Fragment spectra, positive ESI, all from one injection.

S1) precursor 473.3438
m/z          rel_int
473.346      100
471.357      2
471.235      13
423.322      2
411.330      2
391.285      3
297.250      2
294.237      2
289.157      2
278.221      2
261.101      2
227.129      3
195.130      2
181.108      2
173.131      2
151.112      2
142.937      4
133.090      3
Best ion formula, uncertain: C24H50NaO7+. This ion alone may not settle the call. Retention time: 396 s.

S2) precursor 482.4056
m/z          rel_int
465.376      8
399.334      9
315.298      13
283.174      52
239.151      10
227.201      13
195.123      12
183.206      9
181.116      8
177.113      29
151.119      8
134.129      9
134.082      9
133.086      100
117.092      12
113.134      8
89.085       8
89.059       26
C25H56NO7+; most likely C25H52O7 as [M+NH4]+. No structure assigned. A better scan would help confirm this. Confidence 0.89. Retention time: 409 s.
Candidates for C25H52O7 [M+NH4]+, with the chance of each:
  CCCCCCCCCCCCCOCCOCCOCCOCCOCCOCCO, p=30%
  CC(C)CCCCCCCCCCOCCOCCOCCOCCOCCOCCO, p=10%
  other, p=60%
Annotated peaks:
  m/z 465.376 C25H53O7+
  m/z 283.174 C12H27O7+
  m/z 227.201 C14H27O2+
  m/z 195.123 C8H19O5+

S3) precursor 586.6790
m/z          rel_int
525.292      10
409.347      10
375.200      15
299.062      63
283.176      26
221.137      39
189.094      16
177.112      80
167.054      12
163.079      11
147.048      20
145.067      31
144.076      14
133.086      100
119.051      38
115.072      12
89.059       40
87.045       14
By mass alone: 89.059 C4H9O2+, 87.045 C4H7O2+. No confident formula. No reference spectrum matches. Retention time: 410 s.

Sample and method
Organism: Homo sapiens
Mass spectrometer: maXis
Side: Right
Extract: methanol 100%
Treatment: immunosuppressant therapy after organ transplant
Material: hand skin swab
Time: lab visit
Method: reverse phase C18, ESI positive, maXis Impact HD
Clinical group: transplant recipients, chronic illness
Project: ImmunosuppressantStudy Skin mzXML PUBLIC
